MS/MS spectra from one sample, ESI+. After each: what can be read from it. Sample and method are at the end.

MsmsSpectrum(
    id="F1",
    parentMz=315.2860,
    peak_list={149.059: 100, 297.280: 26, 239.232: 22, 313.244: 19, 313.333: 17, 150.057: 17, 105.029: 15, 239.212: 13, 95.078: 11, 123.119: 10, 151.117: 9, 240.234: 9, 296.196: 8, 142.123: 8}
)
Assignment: Tentative composition C19H39O3+. A better scan would help confirm this. RT 7.9 min.

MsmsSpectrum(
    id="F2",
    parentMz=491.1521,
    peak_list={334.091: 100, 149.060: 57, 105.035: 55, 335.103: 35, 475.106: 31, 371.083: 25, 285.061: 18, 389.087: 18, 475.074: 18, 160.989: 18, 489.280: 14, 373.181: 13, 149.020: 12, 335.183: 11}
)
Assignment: Tentative composition C24H27O11+. (p = 0.54). RT 5.5 min.
Peaks:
  105.035: C7H5O+
  149.060: C9H9O2+
  285.061: C12H13O8+
  389.087: C19H17O9+

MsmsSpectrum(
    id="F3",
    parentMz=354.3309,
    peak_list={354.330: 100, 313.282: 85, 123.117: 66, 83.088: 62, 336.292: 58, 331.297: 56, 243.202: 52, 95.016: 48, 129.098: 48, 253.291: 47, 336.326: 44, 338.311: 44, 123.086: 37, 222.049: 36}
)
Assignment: No confident formula. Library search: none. RT 7.4 min.

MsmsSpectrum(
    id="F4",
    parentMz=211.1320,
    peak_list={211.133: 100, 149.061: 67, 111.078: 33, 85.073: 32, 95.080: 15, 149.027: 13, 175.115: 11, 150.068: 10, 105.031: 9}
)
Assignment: Tentative composition C12H19O3+. A better scan would help confirm this. RT 5.7 min.

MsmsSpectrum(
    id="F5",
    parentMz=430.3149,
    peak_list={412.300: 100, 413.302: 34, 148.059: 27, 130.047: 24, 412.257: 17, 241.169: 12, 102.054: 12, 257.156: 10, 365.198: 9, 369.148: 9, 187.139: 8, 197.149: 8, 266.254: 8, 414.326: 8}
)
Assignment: Ion formula C23H44NO6+; adduct and structure open. A better scan would help confirm this. RT 5.6 min.

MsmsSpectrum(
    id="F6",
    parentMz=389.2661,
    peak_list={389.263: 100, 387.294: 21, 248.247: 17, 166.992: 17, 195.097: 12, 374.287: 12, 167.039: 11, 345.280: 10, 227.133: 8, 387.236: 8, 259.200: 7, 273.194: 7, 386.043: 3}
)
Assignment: Mass differences fit CO2 to 345.280, C2H8NO4P to 248.247. No confident formula. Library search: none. RT 7.3 min.

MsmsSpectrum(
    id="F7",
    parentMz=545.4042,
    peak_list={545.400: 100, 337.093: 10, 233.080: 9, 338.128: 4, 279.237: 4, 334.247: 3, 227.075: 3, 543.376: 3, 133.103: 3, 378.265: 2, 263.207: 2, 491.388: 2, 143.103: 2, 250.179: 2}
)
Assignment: No confident formula. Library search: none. RT 7.3 min.

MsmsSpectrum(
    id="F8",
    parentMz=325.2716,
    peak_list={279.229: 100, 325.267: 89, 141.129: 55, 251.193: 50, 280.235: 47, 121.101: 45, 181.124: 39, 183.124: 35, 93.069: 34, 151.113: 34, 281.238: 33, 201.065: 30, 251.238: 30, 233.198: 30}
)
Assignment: Mass differences fit C2H6O to 279.229. By mass alone: 151.113 C10H15O+. No confident formula. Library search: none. RT 7.5 min.

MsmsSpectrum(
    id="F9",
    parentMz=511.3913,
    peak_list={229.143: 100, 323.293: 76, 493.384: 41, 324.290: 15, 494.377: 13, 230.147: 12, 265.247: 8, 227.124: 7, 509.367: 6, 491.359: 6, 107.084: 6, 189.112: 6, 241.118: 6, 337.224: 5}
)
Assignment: C30H55O6+; most likely C30H54O6 as [M+H]+. No structure assigned. A better scan would help confirm this. (p = 0.73). RT 8.5 min.
Peaks:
  107.084: C8H11+
  189.112: C9H17O4+
  229.143: C12H21O4+
  323.293: C21H39O2+
  493.384: C30H53O5+ (H2O lost)
Structure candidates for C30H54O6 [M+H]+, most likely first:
  4% CCCCCCCCC=CCCCCCCCC(=O)OCC(C)OC(=O)CCCCCCCC(=O)O (in silico)
  3% CCCCCCCCC=CCCCCCCCC(=O)OCCCOC(=O)CCCCCCCC(=O)O (in silico)
  3% CCCCCCCCC=CCCCCCCCC(=O)OC(C)COC(=O)CCCCCCCC(=O)O (in silico)
  90% none of these

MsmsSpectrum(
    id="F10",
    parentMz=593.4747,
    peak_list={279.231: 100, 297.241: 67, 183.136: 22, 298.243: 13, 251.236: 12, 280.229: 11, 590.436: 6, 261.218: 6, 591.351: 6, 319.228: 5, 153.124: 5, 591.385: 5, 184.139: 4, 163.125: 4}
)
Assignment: Tentative composition C36H65O6+. This ion alone may not settle the call. (p = 0.74). RT 6.4 min.
Peaks:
  251.236: C17H31O+
  279.231: C18H31O2+
  297.241: C18H33O3+
  319.228: C20H31O3+

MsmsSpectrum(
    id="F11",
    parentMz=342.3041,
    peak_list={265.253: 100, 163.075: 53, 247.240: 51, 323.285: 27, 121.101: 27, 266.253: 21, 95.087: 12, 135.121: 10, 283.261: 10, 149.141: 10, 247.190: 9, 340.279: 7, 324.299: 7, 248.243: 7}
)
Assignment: By mass alone: 95.087 C7H11+. No confident formula. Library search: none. RT 8.0 min.

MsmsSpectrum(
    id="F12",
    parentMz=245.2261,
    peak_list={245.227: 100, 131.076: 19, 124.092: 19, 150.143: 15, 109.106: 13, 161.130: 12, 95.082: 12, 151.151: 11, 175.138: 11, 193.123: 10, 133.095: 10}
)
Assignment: Tentative composition C18H29+. This ion alone may not settle the call. Much of the strong signal is not assigned to this ion. RT 7.3 min.

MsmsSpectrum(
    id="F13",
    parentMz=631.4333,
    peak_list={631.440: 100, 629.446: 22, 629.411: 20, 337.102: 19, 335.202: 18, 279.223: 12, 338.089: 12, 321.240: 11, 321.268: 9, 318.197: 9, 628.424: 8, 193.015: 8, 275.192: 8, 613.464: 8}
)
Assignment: Tentative composition C32H64NaO10+. This ion alone may not settle the call. RT 7.5 min.

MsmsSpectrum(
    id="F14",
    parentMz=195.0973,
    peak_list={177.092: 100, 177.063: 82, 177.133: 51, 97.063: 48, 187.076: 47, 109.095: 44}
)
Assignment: Tentative composition C9H16NaO3+. This ion alone may not settle the call. RT 5.0 min.

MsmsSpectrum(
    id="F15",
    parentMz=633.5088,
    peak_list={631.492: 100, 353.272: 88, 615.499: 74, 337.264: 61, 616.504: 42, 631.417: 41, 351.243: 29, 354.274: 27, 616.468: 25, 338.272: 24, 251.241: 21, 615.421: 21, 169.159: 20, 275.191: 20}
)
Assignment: Tentative composition C39H69O6+. A better scan would help confirm this. RT 8.6 min.

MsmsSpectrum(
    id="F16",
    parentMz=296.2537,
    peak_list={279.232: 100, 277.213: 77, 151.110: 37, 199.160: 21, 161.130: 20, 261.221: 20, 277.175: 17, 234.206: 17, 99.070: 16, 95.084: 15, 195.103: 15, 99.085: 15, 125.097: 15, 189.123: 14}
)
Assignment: Tentative composition C18H34NO2+. A better scan would help confirm this. Much of the strong signal is not assigned to this ion. RT 5.9 min.

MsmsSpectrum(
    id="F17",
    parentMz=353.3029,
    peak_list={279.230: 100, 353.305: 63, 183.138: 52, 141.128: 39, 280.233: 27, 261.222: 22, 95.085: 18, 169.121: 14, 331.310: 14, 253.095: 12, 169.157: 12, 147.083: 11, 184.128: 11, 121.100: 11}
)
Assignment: Tentative composition C22H41O3+. (p = 0.57). RT 8.0 min.
Peaks:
  95.085: C7H11+
  121.100: C9H13+
  141.128: C9H17O+
  169.121: C10H17O2+
  169.157: C11H21O+
  183.138: C11H19O2+
  279.230: C18H31O2+ (C4H10O lost)
  353.305: C22H41O3+ (precursor)
Structure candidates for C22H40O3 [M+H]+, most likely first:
  13% tert-butyl 9-oxooctadec-10-enoate, CCCCCCCC=CC(=O)CCCCCCCC(=O)OC(C)(C)C
  87% none of these

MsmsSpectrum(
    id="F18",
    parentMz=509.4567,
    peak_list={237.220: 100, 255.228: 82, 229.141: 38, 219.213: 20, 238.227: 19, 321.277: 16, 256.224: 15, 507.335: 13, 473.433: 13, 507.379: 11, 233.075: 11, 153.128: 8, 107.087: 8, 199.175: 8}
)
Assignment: Tentative composition C32H61O4+. Likely class: Fatty Acyls. (p = 0.81). RT 7.1 min.
Peaks:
  107.087: C8H11+
  153.128: C10H17O+
  219.213: C16H27+
  229.141: C12H21O4+
  237.220: C16H29O+
  321.277: C21H37O2+
  473.433: C32H57O2+ (2 H2O lost)

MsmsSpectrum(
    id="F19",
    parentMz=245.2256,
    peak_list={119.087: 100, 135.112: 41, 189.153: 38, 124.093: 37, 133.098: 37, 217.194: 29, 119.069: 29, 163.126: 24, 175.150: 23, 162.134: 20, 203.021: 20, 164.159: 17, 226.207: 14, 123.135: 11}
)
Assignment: Mass differences fit C2H4 to 217.194. No confident formula. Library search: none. RT 6.2 min.

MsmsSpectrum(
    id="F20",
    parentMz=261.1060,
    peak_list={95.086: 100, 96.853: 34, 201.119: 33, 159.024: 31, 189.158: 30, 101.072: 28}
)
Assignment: Ion formula C13H18NaO4+; adduct and structure open. This ion alone may not settle the call. RT 7.4 min.

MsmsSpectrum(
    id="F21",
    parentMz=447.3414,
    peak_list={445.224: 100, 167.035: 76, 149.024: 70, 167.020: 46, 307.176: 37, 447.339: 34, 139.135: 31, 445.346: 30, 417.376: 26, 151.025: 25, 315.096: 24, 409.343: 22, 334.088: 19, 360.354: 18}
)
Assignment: Tentative composition C28H47O4+. A better scan would help confirm this. Much of the strong signal is not assigned to this ion. RT 9.2 min.

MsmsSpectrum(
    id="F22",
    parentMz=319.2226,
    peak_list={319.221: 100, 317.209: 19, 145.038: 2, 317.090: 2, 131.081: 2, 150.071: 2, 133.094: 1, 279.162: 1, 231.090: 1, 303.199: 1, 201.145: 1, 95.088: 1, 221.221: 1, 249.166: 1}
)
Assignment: Ion formula C18H32NaO3+; adduct and structure open. This ion alone may not settle the call. RT 6.3 min.

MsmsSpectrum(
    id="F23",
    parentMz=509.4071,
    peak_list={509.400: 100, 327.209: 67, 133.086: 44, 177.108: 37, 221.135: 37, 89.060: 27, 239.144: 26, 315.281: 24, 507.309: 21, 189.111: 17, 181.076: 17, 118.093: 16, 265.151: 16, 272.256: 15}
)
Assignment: Tentative composition C27H57O8+. A better scan would help confirm this. RT 6.8 min.

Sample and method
Source given for the study: environmental samples
Acquired on: maXis
Setting: semi-arid steppe facility
Treatment: cadaver decomposition
Material: soil swab near human cadaver
Method: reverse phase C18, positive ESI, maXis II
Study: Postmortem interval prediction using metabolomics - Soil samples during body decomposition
